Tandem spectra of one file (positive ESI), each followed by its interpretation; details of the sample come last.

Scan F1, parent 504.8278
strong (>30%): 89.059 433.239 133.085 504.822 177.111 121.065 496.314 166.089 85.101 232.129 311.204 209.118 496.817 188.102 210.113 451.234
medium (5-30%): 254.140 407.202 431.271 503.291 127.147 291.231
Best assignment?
Small ions: 127.147 C9H19+, 121.065 C8H9O+, 89.059 C4H9O2+, 85.101 C6H13+. RT = 381 s

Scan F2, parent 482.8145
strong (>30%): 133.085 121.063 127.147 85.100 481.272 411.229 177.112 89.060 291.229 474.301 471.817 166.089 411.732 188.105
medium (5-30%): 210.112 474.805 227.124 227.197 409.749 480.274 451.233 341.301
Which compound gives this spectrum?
Small ions: 127.147 C9H19+, 85.100 C6H13+. RT = 382 s

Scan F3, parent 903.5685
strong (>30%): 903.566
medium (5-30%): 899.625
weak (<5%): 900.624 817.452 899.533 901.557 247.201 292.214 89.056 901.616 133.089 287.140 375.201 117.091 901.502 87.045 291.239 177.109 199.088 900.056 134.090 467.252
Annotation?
Best ion formula, uncertain: C45H84NaO16+. Another ion of the same compound would help confirm this. RT = 383 s

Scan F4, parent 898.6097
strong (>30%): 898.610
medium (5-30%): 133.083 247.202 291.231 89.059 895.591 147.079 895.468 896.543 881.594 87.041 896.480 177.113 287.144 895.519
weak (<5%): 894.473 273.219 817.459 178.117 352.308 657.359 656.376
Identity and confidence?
Best ion formula, uncertain: C45H88NO16+. A better scan would help confirm this. RT = 383 s

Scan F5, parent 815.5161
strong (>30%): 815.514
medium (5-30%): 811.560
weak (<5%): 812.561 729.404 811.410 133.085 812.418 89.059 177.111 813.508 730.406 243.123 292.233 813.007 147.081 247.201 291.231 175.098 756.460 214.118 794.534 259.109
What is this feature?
Best ion formula, uncertain: C41H76NaO14+. Another ion of the same compound would help confirm this. RT = 383 s

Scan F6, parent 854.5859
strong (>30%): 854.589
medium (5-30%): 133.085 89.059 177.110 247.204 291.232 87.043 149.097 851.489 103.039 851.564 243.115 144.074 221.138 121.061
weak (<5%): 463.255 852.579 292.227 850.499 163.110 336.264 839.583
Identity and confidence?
Small ions: 133.085 C6H13O3+, 103.039 C4H7O3+, 89.059 C4H9O2+, 87.043 C4H7O2+. RT = 384 s

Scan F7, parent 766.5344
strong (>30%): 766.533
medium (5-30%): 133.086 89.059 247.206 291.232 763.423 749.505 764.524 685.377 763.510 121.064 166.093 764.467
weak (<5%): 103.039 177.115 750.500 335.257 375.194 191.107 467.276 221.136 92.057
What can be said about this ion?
Losses from the precursor: NH3 to 749.505. Small ions: 133.086 C6H13O3+, 121.064 C8H9O+, 103.039 C4H7O3+, 89.059 C4H9O2+. RT = 384 s

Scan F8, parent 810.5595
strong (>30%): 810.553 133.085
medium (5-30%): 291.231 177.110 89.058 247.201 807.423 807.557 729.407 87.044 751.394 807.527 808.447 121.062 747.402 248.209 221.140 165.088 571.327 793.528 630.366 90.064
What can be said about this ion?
Best ion formula, uncertain: C41H80NO14+. RT = 384 s

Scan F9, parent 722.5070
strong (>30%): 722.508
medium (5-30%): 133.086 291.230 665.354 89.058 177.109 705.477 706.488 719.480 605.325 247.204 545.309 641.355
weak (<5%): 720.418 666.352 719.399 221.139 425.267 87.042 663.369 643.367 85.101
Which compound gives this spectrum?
Losses from the precursor: NH3 to 705.477. Small ions: 133.086 C6H13O3+, 85.101 C6H13+. RT = 385 s

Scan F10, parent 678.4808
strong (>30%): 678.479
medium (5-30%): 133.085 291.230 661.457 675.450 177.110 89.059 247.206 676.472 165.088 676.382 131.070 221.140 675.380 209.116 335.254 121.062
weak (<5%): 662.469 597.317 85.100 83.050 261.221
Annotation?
Best ion formula, uncertain: C35H68NO11+. RT = 386 s

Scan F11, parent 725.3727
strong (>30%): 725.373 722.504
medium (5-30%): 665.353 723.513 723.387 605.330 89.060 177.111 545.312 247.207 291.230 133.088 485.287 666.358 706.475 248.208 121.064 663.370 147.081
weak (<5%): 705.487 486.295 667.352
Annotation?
Small ions: 89.060 C4H9O2+. RT = 386 s

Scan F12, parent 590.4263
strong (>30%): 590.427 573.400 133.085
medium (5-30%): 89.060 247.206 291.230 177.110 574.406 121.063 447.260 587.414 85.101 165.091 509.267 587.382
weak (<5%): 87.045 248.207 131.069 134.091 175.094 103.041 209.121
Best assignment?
[M+NH4]+ of C31H56O9; a weak lead is CCCCCCCCCc1ccc(OCCOCCOCCOCCOCCOCCOCCOCCO)cc1 or something close to it. Confidence 0.50. RT = 387 s.
Fragment ions: 85.101 = C6H13+; 121.063 = C8H9O+; 131.069 = C6H11O3+; 165.091 = C10H13O2+; 291.230 = C19H31O2+; 573.400 = C31H57O9+ (loss of NH3); 590.427 = precursor
Structure candidates for C31H56O9 [M+NH4]+, most likely first: CCCCCCC(C)(C)c1ccc(OCCOCCOCCOCCOCCOCCOCCOCCO)cc1: 0.19; CCCCCCCCCc1ccc(OCCOCCOCCOCCOCCOCCOCCOCCO)cc1: 0.18; other: 0.63

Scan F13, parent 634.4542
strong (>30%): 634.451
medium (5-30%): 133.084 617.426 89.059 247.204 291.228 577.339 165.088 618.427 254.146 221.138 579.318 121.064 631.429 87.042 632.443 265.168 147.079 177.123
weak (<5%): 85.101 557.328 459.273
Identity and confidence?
Nonoxynol-9, CCCCCCCCCc1ccc(OCCOCCOCCOCCOCCOCCOCCOCCOCCO)cc1 or a close isomer (C33H60O10, [M+NH4]+). RT = 387 s

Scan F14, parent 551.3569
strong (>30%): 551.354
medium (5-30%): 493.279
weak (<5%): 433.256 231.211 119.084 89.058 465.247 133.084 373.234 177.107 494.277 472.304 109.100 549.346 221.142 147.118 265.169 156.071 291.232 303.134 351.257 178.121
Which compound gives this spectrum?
Best ion formula, uncertain: C29H52NaO8+. Another ion of the same compound would help confirm this. RT = 387 s

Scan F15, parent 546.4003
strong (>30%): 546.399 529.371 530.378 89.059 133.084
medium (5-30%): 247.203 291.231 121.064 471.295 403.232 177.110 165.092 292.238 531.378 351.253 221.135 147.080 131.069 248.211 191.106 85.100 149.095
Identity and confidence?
[M+NH4]+ of C29H52O8; a weak lead is CCCCCCCCCc1ccc(OCCOCCOCCOCCOCCOCCOCCO)cc1 or something close to it. Confidence 0.52. RT = 388 s.
Fragment ions: 85.100 = C6H13+; 121.064 = C8H9O+; 131.069 = C6H11O3+; 147.080 = C10H11O+; 149.095 = C10H13O+; 191.106 = C12H15O2+; 247.203 = C17H27O+; 291.231 = C19H31O2+; 292.238 = C19H32O2+•; 403.232 = C20H35O8+ (loss of C9H21N); 529.371 = C29H53O8+ (loss of NH3); 546.399 = precursor
Structure candidates for C29H52O8 [M+NH4]+, most likely first: CCCCCCC(C)(C)c1ccc(OCCOCCOCCOCCOCCOCCOCCO)cc1: 0.21; CCCCCCCCCc1ccc(OCCOCCOCCOCCOCCOCCOCCO)cc1: 0.12; other: 0.67

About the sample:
Species: Homo sapiens
MS platform: maXis impact HD
Preparation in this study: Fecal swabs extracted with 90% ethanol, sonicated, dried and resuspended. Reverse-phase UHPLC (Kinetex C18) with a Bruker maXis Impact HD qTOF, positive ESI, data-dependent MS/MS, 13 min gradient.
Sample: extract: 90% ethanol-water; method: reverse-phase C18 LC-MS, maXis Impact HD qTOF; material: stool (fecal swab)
Project: American Gut Phase 1 - Metabolomics
